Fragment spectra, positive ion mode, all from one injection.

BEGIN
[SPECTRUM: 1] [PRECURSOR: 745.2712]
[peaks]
[204.0651]=0.24 C11H10NO3+
[205.0700]=0.03
[243.1114]=0.11 C14H15N2O2+
[285.1229]=1.00 C16H17N2O3+
[286.1262]=0.19
[301.1167]=0.06 C16H17N2O4+
[302.1247]=0.03
[303.1335]=1.00 C16H19N2O4+
[304.1370]=0.22
[339.1353]=0.12
[411.1182]=0.13 C21H19N2O7+
[412.1209]=0.03
[443.1458]=0.07
[444.1514]=0.04
[713.2482]=0.05 C37H37N4O11+ (CH4O lost)
END
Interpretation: Ion C38H41N4O12+, likely [M+H]+ of C38H40N4O12; structure open. Class: Tetrapyrroles and derivatives. It comes off at 303 s.
Possible structures for C38H40N4O12 [M+H]+ (probability): COC(=O)C1C(=O)c2c([nH]c(Cc3[nH]c(C=O)c(C)c3CCOC(=O)CC(=O)O)c2C)C1c1[nH]c(C=C2NC(=O)C(C3CO3)=C2C)c(C)c1CCC(=O)O (in silico) 0.19; not listed 0.81

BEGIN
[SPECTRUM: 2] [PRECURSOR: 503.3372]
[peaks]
[107.0849]=0.28 C8H11+
[109.1012]=0.18 C8H13+
[119.0861]=0.20 C9H11+
[121.1002]=0.29 C9H13+
[131.0847]=0.18 C10H11+
[133.0994]=0.35
[135.1174]=0.19 C10H15+
[145.1000]=0.23 C11H13+
[147.1169]=0.62 C11H15+
[149.1307]=0.31
[161.0953]=0.20 C11H13O+
[161.1329]=0.31 C12H17+
[163.1480]=0.64 C12H19+
[173.1318]=0.63 C13H17+
[175.1481]=0.78 C13H19+
[177.1635]=0.40 C13H21+
[187.1475]=0.78 C14H19+
[189.1255]=0.30 C13H17O+
[189.1639]=0.46 C14H21+
[191.1423]=1.00 C13H19O+
[191.1805]=0.30
[201.1628]=0.54 C15H21+
[203.1437]=0.21 C14H19O+
[203.1787]=0.89 C15H23+
[205.1584]=0.25 C14H21O+
[219.1745]=0.21 C15H23O+
[221.1521]=0.26 C14H21O2+
[235.1329]=0.41 C14H19O3+
[393.3159]=0.68 C28H41O+ (C2H6O5 lost)
[394.3184]=0.25
[411.3278]=0.74
[412.3279]=0.24
[421.3103]=0.38 C29H41O2+ (CH6O4 lost)
[439.3209]=0.85 C29H43O3+ (CH2O2 + H2O lost)
[440.3241]=0.30
[457.3279]=0.30 C29H45O4+ (CH2O2 lost)
END
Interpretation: [M+H]+ of C30H46O6; best candidate, uncertain: Medicagenic acid, CC1(C)CCC2(C(=O)O)CCC3(C)C(=CCC4C5(C)CC(O)C(O)C(C)(C(=O)O)C5CCC43C)C2C1. Class: Prenol lipids. It comes off at 303 s.
Possible structures for C30H46O6 [M+H]+ (probability): Medicagenic acid, CC1(C)CCC2(C(=O)O)CCC3(C)C(=CCC4C5(C)CC(O)C(O)C(C)(C(=O)O)C5CCC43C)C2C1 0.68; not listed 0.32

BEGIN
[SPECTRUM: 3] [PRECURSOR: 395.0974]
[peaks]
[119.0476]=0.16 C8H7O+
[147.0044]=0.03
[147.0435]=1.00 C9H7O2+
[148.0474]=0.08
[161.0585]=0.11 C10H9O2+
END
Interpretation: Tentative composition C18H19O10+. It comes off at 306 s.

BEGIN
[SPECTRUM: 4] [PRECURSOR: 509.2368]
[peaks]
[97.0277]=0.05 C5H5O2+
[120.0883]=0.05
[123.1169]=0.07 C9H15+
[127.0374]=0.10 C6H7O3+
[145.0287]=0.09 C9H5O2+
[147.0440]=0.57 C9H7O2+
[148.0469]=0.08
[163.0345]=0.06
[177.0538]=0.35 C10H9O3+
[178.0597]=0.07
[201.0371]=0.09 C6H10NaO6+
[203.1721]=0.05
[243.0444]=0.12
[261.1826]=0.14
[271.0415]=0.08 C9H12NaO8+
[287.0386]=0.25
[288.0423]=0.06
[289.0530]=0.57
[290.0610]=0.07
[356.0779]=0.08
[395.0985]=0.08
[405.2153]=0.07
[423.2313]=0.21 C21H36NaO7+ (C3H2O3 lost)
[447.2326]=0.27 C23H36NaO7+ (CH2O3 lost)
[448.2361]=0.10
[465.2456]=0.56 C23H38NaO8+ (CO2 lost)
[466.2545]=0.10
[491.2282]=0.67
[492.2263]=0.25
[507.2953]=0.16
[509.2363]=1.00 precursor
END
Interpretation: Ion C24H38NaO10+, likely [M+Na]+ of C24H38O10; structure open. This scan alone may not settle the call. It comes off at 306 s.

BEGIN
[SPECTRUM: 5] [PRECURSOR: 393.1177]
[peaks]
[119.0512]=0.13
[127.0373]=0.05
[133.0639]=0.11 C9H9O+
[134.0692]=0.06
[147.0431]=1.00 C9H7O2+
[161.0582]=0.96 C10H9O2+
[162.0606]=0.09
[165.0573]=0.07
[173.0587]=0.06 C11H9O2+
[283.0610]=0.06 C16H11O5+ (C3H10O4 lost)
END
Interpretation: Tentative composition C19H21O9+. It comes off at 315 s.

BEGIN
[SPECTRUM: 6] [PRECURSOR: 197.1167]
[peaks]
[67.0558]=0.06
[81.0702]=0.07 C6H9+ (C5H8O3 lost)
[91.0537]=0.06 C7H7+ (C4H10O3 lost)
[94.0769]=0.06
[95.0505]=0.32
[95.0840]=0.11
[105.0438]=0.07
[107.0839]=0.14
[109.0651]=0.15 C7H9O+ (C4H8O2 lost)
[109.0999]=0.34 C8H13+ (C3H4O3 lost)
[110.0690]=0.07
[119.0616]=0.09
[119.0871]=0.09
[121.1021]=0.05
[123.0444]=0.06 C7H7O2+ (C4H10O lost)
[137.0953]=1.00 C9H13O+ (C2H4O2 lost)
[138.0643]=0.10
[138.0988]=0.10
[165.0894]=0.44 C10H13O2+ (CH4O lost)
END
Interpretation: Ion C11H17O3+, likely [M+H]+ of C11H16O3; structure open. It comes off at 326 s.
Possible structures for C11H16O3 [M+H]+ (probability): methyl 2,6,6-trimethyl-4-oxocyclohex-2-ene-1-carboxylate, COC(=O)C1C(C)=CC(=O)CC1(C)C 0.13; COC(=O)C12CCC(CC1=O)C2(C)C 0.09; methyl 2-(2,5-dimethyl-6-oxocyclohexen-1-yl)acetate, COC(=O)CC1=C(C)CCC(C)C1=O 0.05; methyl 2-(1-ethyl-2-oxocyclohex-3-en-1-yl)acetate, CCC1(CC(=O)OC)CCC=CC1=O 0.03; methyl 2-(4-methyl-2-oxocyclohex-3-en-1-yl)propanoate, COC(=O)C(C)C1CCC(C)=CC1=O 0.03; not listed 0.67

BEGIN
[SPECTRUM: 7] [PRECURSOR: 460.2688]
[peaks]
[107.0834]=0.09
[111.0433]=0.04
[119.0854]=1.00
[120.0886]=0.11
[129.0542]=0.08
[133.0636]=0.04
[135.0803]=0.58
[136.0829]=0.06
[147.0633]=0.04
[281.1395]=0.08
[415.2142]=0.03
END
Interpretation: By mass alone: 119.0854 C9H11+. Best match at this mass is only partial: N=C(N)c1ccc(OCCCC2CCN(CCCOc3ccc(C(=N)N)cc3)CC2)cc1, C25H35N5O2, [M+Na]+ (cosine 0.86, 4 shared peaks). It comes off at 378 s.

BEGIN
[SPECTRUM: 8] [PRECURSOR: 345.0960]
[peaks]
[99.0437]=0.05 C5H7O2+
[127.0369]=0.17
[128.0392]=0.04
[183.0292]=1.00 C8H7O5+ (C10H10O2 lost)
[184.0322]=0.14
[186.0196]=0.05
[211.0223]=0.71 C9H7O6+ (C9H10O lost)
[212.0262]=0.10
[229.0317]=0.10
[312.0619]=0.12 C17H12O6+•
[313.0652]=0.04
[315.0522]=0.20
[316.0633]=0.03
[345.0947]=0.21 precursor
END
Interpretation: Ion C18H17O7+, likely [M+H]+ of C18H16O7; structure open. It comes off at 379 s.

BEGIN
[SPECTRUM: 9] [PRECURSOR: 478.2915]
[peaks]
[95.0863]=0.08 C7H11+
[98.9839]=0.10 H4O4P+
[109.0990]=0.10
[121.0993]=0.06
[127.0158]=0.15 C2H8O4P+
[133.1004]=0.09 C10H13+
[148.9979]=0.07
[155.0092]=0.24 C3H8O5P+
[159.1149]=0.05
[173.1347]=0.08
[183.0407]=0.21 C5H12O5P+
[201.0504]=0.12 C5H14O6P+
[329.0623]=0.06
[335.2585]=1.00 C21H35O3+ (C2H10NO4P lost)
[336.2589]=0.17
[337.2632]=0.05
[339.2902]=0.06 C21H39O3+ (C2H6NO4P lost)
END
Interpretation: Tentatively CCC=CCC=CCC=CCCCCCCCC(=O)OCC(O)COP(=O)(O)OCC or a related isomer (C23H41O7P, [M+NH4]+). It comes off at 427 s.
Possible structures for C23H41O7P [M+NH4]+ (probability): CCC=CCC=CCC=CCCCCCCCC(=O)OCC(O)COP(=O)(O)OCC 0.56; not listed 0.44

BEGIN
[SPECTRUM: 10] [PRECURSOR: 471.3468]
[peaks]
[133.1014]=0.06 C10H13+
[135.1147]=0.04
[145.1039]=0.05
[147.1189]=0.07
[175.1491]=0.06
[189.1628]=0.15 C14H21+
[201.1631]=0.10 C15H21+
[203.1809]=0.06
[217.1618]=0.07
[235.1701]=0.13 C15H23O2+
[271.2052]=0.05 C19H27O+
[317.2129]=0.06
[407.3332]=0.05
[409.3505]=0.04
[425.3433]=0.13 C29H45O2+ (CH2O2 lost)
[426.3462]=0.07 C29H46O2+•
[471.3466]=1.00 precursor
END
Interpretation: [M+H]+ of C30H46O4; best candidate, uncertain: enoxolone, CC1(C(=O)O)CCC2(C)CCC3(C)C(=CC(=O)C4C5(C)CCC(O)C(C)(C)C5CCC43C)C2C1. It comes off at 430 s.
Possible structures for C30H46O4 [M+H]+ (probability): enoxolone, CC1(C(=O)O)CCC2(C)CCC3(C)C(=CC(=O)C4C5(C)CCC(O)C(C)(C)C5CCC43C)C2C1 0.56; Obtusilin, CC1CCC2(C(=O)O)CCC3(C)C(=CC(=O)C4C5(C)CCC(O)C(C)(C)C5CCC43C)C2C1C 0.07; CC1(C)CCC2(C(=O)O)CCC3(C)C(=CC(=O)C4C5(C)CCC(O)C(C)(C)C5CCC43C)C2C1 0.05; not listed 0.32

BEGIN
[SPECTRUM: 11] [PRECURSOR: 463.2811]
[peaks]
[81.0695]=0.07 C6H9+
[83.0877]=0.04
[95.0859]=0.04 C7H11+
[98.9834]=0.05 H4O4P+
[109.1020]=0.05 C8H13+
[119.0844]=0.06 C9H11+
[123.1167]=0.03
[127.0161]=0.12 C2H8O4P+
[137.0979]=0.03
[137.1272]=0.05
[155.0101]=0.09 C3H8O5P+
[161.1331]=0.04 C12H17+
[183.0430]=0.09 C12H7O2+
[335.2606]=0.04
[337.2737]=1.00 C21H37O3+ (C2H7O4P lost)
[338.2779]=0.24
END
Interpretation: Tentatively CCCCCC=CCC=CCCCCCCCC(=O)OCC(O)COP(=O)(O)OCC or a related isomer (C23H43O7P, [M+H]+). Class: Glycerophospholipids. It comes off at 445 s.
Possible structures for C23H43O7P [M+H]+ (probability): CCCCCC=CCC=CCCCCCCCC(=O)OCC(O)COP(=O)(O)OCC 0.41; CCCCCC=CCC=CCCCCCCCC(=O)OC(CO)COP(=O)(O)OCC (in silico) 0.05; not listed 0.54

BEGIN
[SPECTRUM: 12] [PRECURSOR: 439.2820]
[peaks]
[98.9840]=0.25 H4O4P+
[109.1013]=0.05 C8H13+
[127.0148]=0.17 C2H8O4P+
[155.0102]=0.44 C3H8O5P+
[183.0404]=0.36 C5H12O5P+
[201.0524]=0.14 C5H14O6P+
[257.2451]=0.07 C16H33O2+ (C5H11O5P lost)
[313.2739]=1.00 C19H37O3+ (C2H7O4P lost)
[314.2776]=0.29
END
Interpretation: Tentatively CCCCCCCCCCCCCCCC(=O)OCC(O)COP(=O)(O)OCC or a related isomer (C21H43O7P, [M+H]+). Class: Glycerophospholipids. It comes off at 471 s.
Possible structures for C21H43O7P [M+H]+ (probability): CCCCCCCCCCCCCCCC(=O)OCC(O)COP(=O)(O)OCC 0.69; CCCCCCCCCCCCCCCC(=O)OCC(O)COP(=O)(OC)OC 0.07; not listed 0.24

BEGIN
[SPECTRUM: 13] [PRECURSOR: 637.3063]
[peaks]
[147.1180]=0.08
[148.1207]=0.04
[189.1671]=0.03
[239.0450]=0.06
[337.0238]=0.28
[393.0864]=0.39 C15H23O8P2+
[394.0874]=0.06
[469.1252]=0.05
[525.1803]=0.25 C25H35O8P2+ (C8H16 lost)
[526.1744]=0.08
[527.1822]=0.06
[552.2767]=0.08
[561.2407]=0.04
[581.2411]=1.00 C29H43O8P2+ (C4H8 lost)
[582.2475]=0.35 C29H44O8P2+•
[583.2510]=0.04
[637.3054]=0.34 precursor
END
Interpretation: Tentative composition C33H51O8P2+. It comes off at 527 s.
Possible structures for C33H50O8P2 [M+H]+ (probability): CC(C)(C)c1ccc(OP2(=O)OCC3(CO2)COP(=O)(Oc2ccc(C(C)(C)C)cc2C(C)(C)C)OC3)c(C(C)(C)C)c1 0.47; not listed 0.53

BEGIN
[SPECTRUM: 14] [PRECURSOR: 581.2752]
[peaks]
[407.2201]=0.01
[435.2153]=0.01
[451.2147]=0.01
[463.2492]=0.04
[464.2562]=0.01
[465.1926]=0.02
[465.2600]=0.01
[466.1972]=0.01
[479.2094]=0.01 C29H27N4O3+ (C5H10O2 lost)
[480.2266]=0.01
[481.2615]=0.01 C30H33N4O2+ (C4H4O3 lost)
[489.2296]=0.01 C31H29N4O2+ (C3H8O3 lost)
[491.2445]=0.04 C31H31N4O2+ (C3H6O3 lost)
[492.2373]=0.01
[509.2914]=0.02 C32H37N4O2+ (C2O3 lost)
[510.2950]=0.01
[517.2245]=0.04 C32H29N4O3+ (C2H8O2 lost)
[518.2281]=0.01
[519.2266]=0.01
[524.2401]=0.01 C33H34NO5+ (CH3N3 lost)
[525.2521]=0.02 C33H35NO5+•
[526.2498]=0.01
[535.2670]=0.03 C33H35N4O3+ (CH2O2 lost)
[537.2860]=0.02 C33H37N4O3+ (CO2 lost)
[553.2789]=0.16 C33H37N4O4+ (CO lost)
[554.2847]=0.07
[555.2900]=0.01
[563.2687]=0.10
[564.2697]=0.03
[565.2646]=0.01
[581.2765]=1.00 precursor
END
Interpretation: Ion C34H37N4O5+, likely [M+H]+ of C34H36N4O5; structure open. Class: Tetrapyrroles and derivatives. It comes off at 535 s.
Possible structures for C34H36N4O5 [M+H]+ (probability): C=CC1=C(C)c2cc3nc(c4c5[nH]c(cc6[nH]c(cc1n2)C(C)C6CC)c(C)c5C(=O)OC4=O)C(CCC(=O)OC)C3C 0.04; CCC1=C(C=O)c2cc3[nH]c(c(C)c4nc(c5c6[nH]c(cc1n2)c(C)c6C(O)=C5)C(CCC(=O)O)C4C)c(C)c3C(C)O 0.04; C=Cc1c2[nH]c(c1C)C=C1NC(=C3CC(=O)OC(=O)c4c3[nH]c(c4C)C=c3[nH]c(c(C)c3CC)=C2)C(CCC(=O)O)C1C 0.04; not listed 0.88

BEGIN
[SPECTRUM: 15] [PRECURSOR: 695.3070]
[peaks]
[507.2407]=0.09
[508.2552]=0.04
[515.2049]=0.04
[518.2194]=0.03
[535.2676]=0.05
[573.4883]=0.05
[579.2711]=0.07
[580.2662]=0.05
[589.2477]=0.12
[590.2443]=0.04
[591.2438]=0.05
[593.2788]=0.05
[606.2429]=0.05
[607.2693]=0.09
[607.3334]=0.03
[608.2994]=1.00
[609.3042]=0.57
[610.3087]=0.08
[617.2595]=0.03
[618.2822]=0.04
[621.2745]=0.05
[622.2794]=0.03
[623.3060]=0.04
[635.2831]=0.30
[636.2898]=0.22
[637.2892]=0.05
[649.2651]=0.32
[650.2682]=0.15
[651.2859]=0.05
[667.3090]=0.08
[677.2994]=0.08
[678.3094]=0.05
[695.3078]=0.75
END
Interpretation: Neutral losses: C2H6O to 649.2651, C2H4O2 to 635.2831, C3H2O3 to 609.3042. Tentative formulas, best first: C39H43N4O8+ (97% of fragment height). It comes off at 558 s.

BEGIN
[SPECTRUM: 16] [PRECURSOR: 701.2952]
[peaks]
[239.2348]=0.01
[313.2756]=0.01
[523.1708]=0.01
[524.1645]=0.01 C29H27NNaO7+ (C10H15N3 lost)
[541.1828]=0.05 C31H26N4NaO4+ (C8H16O3 lost)
[542.1932]=0.02
[555.2124]=0.01
[556.2077]=0.11
[557.2116]=0.05
[573.4901]=0.01
[574.4915]=0.01
[575.5023]=0.07
[576.4999]=0.03
[613.2447]=0.02
[614.2477]=0.01
[655.2526]=0.02 C37H36N4NaO6+ (C2H6O lost)
[656.2580]=0.09
[657.2661]=0.11
[658.2686]=0.04
[659.2639]=0.01
[666.2977]=0.01
[699.4734]=0.02
[701.2944]=1.00 precursor
END
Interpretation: Tentative composition C39H42N4NaO7+. Class: Tetrapyrroles and derivatives. Another ion of the same compound would help confirm this. It comes off at 565 s.

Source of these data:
Source given for the study: food metagenome
Mass spectrometer: maXis
This injection: material: Garden mint (chocolate); method: dilution 1x
Title: GFOP - subsets - Qemistree
